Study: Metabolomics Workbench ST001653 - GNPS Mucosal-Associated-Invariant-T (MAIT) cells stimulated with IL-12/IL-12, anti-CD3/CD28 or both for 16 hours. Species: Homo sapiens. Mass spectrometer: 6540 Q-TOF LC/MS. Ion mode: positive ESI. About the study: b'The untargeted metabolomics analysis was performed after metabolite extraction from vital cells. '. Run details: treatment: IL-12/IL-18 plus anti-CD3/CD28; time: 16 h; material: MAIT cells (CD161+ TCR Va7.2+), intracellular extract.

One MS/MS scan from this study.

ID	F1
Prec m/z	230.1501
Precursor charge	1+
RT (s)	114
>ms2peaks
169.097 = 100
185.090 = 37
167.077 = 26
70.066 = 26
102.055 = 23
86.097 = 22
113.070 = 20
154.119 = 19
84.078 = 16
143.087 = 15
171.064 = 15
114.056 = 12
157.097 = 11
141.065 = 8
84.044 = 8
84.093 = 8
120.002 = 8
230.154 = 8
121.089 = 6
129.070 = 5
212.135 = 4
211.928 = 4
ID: Ion formula probably C10H20N3O3+.
